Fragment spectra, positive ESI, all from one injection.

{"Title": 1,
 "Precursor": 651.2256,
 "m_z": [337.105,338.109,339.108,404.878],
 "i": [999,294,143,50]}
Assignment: Best ion formula, uncertain: C36H36NaO10+. Estimated probability 0.83. tR 0.5 min.

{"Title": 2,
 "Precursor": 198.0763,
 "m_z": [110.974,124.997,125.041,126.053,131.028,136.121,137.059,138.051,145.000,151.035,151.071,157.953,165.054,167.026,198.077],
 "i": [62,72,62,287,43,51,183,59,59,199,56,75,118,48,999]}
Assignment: Ion formula C9H12NO4+; adduct and structure open. A better scan would help confirm this. tR 0.5 min.

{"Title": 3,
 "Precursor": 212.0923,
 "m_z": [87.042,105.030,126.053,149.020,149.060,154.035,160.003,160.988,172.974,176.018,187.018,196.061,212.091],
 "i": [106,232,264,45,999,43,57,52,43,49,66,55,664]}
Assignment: Best ion formula, uncertain: C10H14NO4+. Estimated probability 0.60. tR 0.5 min.
Peak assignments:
  212.091 C10H14NO4+ precursor
  196.061 C9H10NO4+ (CH4 lost)
  149.060 C9H9O2+ (CH5NO2 lost)

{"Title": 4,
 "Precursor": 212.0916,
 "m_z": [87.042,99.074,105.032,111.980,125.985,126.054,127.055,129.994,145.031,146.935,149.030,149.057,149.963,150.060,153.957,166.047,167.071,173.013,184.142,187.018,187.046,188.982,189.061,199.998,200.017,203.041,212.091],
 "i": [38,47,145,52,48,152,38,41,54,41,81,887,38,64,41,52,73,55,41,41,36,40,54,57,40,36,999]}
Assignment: Best ion formula, uncertain: C10H14NO4+. A better scan would help confirm this. tR 0.5 min.

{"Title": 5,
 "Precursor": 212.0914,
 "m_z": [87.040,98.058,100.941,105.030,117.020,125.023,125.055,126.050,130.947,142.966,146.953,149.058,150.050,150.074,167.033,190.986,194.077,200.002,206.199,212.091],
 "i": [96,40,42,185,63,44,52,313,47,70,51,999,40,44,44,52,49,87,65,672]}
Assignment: Best ion formula, uncertain: C10H14NO4+. Estimated probability 0.59. tR 0.5 min.
Peak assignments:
  212.091 C10H14NO4+ precursor
  167.033 C8H7O4+ (C2H7N lost)
  149.058 C9H9O2+ (CH5NO2 lost)
  125.023 C6H5O3+ (C4H9NO lost)
  98.058 C5H8NO+

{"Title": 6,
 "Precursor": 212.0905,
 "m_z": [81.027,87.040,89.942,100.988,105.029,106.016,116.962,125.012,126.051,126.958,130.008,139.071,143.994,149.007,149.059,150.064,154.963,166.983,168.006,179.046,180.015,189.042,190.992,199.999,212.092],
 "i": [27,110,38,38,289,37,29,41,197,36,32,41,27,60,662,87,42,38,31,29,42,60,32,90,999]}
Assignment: Likely formula C10H10O4 ([M+NH4]+, ion C10H14NO4+). tR 0.5 min.

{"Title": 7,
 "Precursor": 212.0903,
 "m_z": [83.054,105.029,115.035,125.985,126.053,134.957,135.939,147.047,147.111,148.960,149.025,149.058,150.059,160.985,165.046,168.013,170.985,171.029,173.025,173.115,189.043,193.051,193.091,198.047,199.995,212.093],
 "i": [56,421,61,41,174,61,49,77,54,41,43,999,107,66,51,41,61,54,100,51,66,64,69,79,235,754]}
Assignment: Likely formula C10H10O4 ([M+NH4]+, ion C10H14NO4+). Estimated probability 0.74. tR 0.6 min.
Peak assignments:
  212.093 C10H14NO4+ precursor
  149.058 C9H9O2+ (CH5NO2 lost)
Possible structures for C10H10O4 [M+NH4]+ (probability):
  2-formyloxyethyl benzoate, O=COCCOC(=O)c1ccccc1 (in silico), p=0.19
  not listed, p=0.81

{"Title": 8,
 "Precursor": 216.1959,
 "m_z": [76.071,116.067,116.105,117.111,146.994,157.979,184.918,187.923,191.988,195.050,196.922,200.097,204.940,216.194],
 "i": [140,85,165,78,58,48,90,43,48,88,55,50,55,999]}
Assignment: Best ion formula, uncertain: C12H26NO2+. tR 0.6 min.

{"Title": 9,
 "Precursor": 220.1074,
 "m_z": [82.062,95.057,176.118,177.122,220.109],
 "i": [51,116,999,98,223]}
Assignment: Best ion formula, uncertain: C11H14N3O2+. This spectrum alone may not be enough to confirm it. Estimated probability 0.58. tR 0.7 min.
Peak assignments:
  220.109 C11H14N3O2+ precursor
  176.118 C10H14N3+ (CO2 lost)

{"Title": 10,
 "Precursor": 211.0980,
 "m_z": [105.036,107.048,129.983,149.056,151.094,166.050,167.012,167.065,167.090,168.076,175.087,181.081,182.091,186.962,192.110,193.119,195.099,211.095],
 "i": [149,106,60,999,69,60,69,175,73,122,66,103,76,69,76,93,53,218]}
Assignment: Ion formula C11H15O4+; adduct and structure open. A better scan would help confirm this. Much of the strong signal is not assigned to this ion. tR 0.8 min.

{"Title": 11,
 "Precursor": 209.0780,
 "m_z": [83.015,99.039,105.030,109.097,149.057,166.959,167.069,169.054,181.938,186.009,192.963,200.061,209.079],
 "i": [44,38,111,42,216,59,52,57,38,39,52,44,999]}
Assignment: Best ion formula, uncertain: C9H14NaO4+. Estimated probability 0.70. tR 1.2 min.
Peak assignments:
  209.079 C9H14NaO4+ precursor
  149.057 C7H10NaO2+ (C2H4O2 lost)
  105.030 C5H6NaO+

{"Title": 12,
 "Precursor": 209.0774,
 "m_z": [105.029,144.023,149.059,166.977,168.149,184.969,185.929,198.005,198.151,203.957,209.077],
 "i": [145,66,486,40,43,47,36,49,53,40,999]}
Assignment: Best ion formula, uncertain: C9H14NaO4+. A better scan would help confirm this. Estimated probability 0.75. tR 1.2 min.
Peak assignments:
  209.077 C9H14NaO4+ precursor
  149.059 C9H9O2+ (H5NaO2 lost)
  105.029 C5H6NaO+

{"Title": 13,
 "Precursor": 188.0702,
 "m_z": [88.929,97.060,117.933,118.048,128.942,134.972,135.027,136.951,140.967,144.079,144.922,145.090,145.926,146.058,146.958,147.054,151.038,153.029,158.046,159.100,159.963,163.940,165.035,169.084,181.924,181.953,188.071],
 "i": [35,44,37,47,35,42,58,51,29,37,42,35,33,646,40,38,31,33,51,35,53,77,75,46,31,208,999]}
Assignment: Best ion formula, uncertain: C11H10NO2+. Estimated probability 0.57. tR 1.3 min.
Peak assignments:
  188.071 C11H10NO2+ precursor
  146.058 C9H8NO+ (C2H2O lost)
  144.079 C10H10N+ (CO2 lost)

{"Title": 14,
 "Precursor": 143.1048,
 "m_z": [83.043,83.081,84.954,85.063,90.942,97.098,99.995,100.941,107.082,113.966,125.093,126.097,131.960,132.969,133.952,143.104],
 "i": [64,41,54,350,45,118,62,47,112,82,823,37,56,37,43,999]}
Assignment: Best ion formula, uncertain: C6H16NaO2+. This ion alone may not settle the call. Estimated probability 0.76. tR 1.5 min.
Peak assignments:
  143.104 C6H16NaO2+ precursor
  125.093 C6H14NaO+ (H2O lost)

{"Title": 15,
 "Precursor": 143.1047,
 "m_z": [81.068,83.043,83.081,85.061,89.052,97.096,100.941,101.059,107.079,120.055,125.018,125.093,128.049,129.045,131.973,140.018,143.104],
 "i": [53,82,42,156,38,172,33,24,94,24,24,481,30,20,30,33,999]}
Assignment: Best ion formula, uncertain: C6H16NaO2+. This ion alone may not settle the call. Estimated probability 0.79. tR 1.5 min.
Peak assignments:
  143.104 C6H16NaO2+ precursor
  125.093 C6H14NaO+ (H2O lost)

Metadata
Organism: Homo sapiens
MS platform: maXis
Clinical group: healthy
Material: skin
Project: DrugMetabolism
